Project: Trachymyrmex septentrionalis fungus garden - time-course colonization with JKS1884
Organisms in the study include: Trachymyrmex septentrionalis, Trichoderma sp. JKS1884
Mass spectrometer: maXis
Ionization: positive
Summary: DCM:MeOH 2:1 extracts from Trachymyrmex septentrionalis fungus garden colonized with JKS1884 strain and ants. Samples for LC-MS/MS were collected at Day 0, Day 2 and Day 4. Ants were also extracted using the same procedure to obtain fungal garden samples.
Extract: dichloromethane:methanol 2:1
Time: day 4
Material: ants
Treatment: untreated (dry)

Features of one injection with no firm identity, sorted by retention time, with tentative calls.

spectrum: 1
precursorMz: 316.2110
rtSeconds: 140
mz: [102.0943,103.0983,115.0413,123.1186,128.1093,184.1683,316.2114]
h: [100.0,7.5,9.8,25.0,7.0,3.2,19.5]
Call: Best ion formula, uncertain: C16H30NO5+. A better scan would help confirm this. Some main peaks are unassigned, so the spectrum may be mixed.

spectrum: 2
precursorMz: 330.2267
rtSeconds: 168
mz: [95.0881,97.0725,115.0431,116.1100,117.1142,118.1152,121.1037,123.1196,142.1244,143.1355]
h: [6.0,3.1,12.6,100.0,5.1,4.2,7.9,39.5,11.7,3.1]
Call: Ion formula C17H32NO5+; adduct and structure open. A better scan would help confirm this. Some main peaks are unassigned, so the spectrum may be mixed.

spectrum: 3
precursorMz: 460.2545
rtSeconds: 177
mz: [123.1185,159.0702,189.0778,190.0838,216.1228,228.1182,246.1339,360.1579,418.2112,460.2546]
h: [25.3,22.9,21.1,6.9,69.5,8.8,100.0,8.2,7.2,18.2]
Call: C22H38NO9+; most likely C22H37NO9 as [M+H]+. No structure assigned. A better scan would help confirm this.
Ranked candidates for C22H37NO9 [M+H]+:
- COC(=O)CCC(=O)OC1CC(C)(C)N(CCOC(=O)CCC(=O)OCCO)C(C)(C)C1 (in silico) 0.15
- not listed 0.85
Assigned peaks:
- 123.1185 C9H15+
- 189.0778 C8H13O5+
- 216.1228 C10H18NO4+
- 246.1339 C11H20NO5+
- 418.2112 C19H32NO9+
- 460.2546 C22H38NO9+ precursor

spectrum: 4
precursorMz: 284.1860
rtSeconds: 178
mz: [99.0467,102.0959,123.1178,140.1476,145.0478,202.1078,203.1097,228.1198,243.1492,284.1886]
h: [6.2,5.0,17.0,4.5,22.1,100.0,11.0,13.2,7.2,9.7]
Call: Best ion formula, uncertain: C15H26NO4+. A better scan would help confirm this.
Assigned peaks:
- 123.1178 C9H15+
- 202.1078 C9H16NO4+
- 284.1886 C15H26NO4+ precursor

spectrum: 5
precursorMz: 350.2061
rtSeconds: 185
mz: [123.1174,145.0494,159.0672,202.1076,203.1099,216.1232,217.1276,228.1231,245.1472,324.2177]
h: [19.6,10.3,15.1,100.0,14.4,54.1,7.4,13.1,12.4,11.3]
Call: Best ion formula, uncertain: C18H28N3O4+. A better scan would help confirm this.
Ranked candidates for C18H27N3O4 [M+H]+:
- Ala-Phe-Leu, CC(C)CC(NC(=O)C(Cc1ccccc1)NC(=O)C(C)N)C(=O)O 0.09
- Ala-Phe-Ile, CCC(C)C(NC(=O)C(Cc1ccccc1)NC(=O)C(C)N)C(=O)O 0.05
- not listed 0.86
Assigned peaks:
- 123.1174 C9H15+
- 145.0494 C6H9O4+
- 202.1076 C9H16NO4+
- 216.1232 C10H18NO4+
- 228.1231 C11H18NO4+

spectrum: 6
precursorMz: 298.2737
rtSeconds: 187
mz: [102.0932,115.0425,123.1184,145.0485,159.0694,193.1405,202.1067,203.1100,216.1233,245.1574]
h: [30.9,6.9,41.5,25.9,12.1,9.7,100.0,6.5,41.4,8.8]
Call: Ion formula C18H36NO2+; adduct and structure open. Some main peaks are unassigned, so the spectrum may be mixed.

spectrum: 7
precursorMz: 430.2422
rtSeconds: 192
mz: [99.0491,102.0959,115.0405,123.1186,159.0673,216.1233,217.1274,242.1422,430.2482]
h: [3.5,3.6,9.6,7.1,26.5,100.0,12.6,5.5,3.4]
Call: [M+H]+ of C21H35NO8; best candidate, uncertain: COC(=O)CCC(=O)OCCN1C(C)(C)CC(OC(=O)CCC(=O)OC)CC1(C)C. A better scan would help confirm this.
Ranked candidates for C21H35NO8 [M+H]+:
- COC(=O)CCC(=O)OCCN1C(C)(C)CC(OC(=O)CCC(=O)OC)CC1(C)C 0.62
- not listed 0.38
Assigned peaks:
- 115.0405 C5H7O3+
- 216.1233 C10H18NO4+
- 430.2482 C21H36NO8+ precursor

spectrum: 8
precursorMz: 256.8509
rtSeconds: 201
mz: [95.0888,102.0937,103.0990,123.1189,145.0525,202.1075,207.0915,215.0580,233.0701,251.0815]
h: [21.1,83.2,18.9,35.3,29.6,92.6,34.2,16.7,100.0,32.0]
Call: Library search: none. No confident formula.

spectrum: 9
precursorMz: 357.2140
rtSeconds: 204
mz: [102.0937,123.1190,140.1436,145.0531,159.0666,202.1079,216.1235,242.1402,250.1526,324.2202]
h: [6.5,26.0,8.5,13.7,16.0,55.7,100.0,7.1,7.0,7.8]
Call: Probably not a sample metabolite as such: magnesium adduct ion, MgC17H34N2O2Cl+.

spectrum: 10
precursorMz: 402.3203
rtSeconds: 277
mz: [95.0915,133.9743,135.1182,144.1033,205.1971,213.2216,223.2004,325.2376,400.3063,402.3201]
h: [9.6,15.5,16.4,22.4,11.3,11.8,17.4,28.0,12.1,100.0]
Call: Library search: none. No confident formula. Low-mass fragments fit 144.1033 C7H14NO2+, 135.1182 C10H15+.

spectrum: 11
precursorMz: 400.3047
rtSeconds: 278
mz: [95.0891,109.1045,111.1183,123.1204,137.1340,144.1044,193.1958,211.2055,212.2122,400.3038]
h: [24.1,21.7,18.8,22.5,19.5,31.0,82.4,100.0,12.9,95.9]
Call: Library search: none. No confident formula. Low-mass fragments fit 137.1340 C10H17+, 111.1183 C8H15+.

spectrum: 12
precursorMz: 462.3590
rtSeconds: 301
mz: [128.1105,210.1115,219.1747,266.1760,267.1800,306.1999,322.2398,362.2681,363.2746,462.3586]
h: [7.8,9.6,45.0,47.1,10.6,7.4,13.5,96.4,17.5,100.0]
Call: Best ion formula, uncertain: C28H48NO4+. A better scan would help confirm this.

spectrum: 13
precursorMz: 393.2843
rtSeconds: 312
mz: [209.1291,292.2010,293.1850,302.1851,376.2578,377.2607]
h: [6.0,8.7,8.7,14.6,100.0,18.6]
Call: Best ion formula, uncertain: C21H37N4O3+. This ion alone may not settle the call.

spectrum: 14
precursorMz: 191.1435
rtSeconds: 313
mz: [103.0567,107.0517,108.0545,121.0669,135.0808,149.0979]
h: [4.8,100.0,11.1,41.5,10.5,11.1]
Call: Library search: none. No confident formula. Mass differences fit C3H6 to 149.0979, C4H8 to 135.0808. Low-mass fragments fit 149.0979 C10H13O+.

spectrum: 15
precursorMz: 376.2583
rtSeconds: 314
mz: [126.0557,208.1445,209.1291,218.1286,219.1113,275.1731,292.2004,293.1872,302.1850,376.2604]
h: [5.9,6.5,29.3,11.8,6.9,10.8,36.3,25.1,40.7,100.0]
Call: Best ion formula, uncertain: C21H34N3O3+. A better scan would help confirm this.
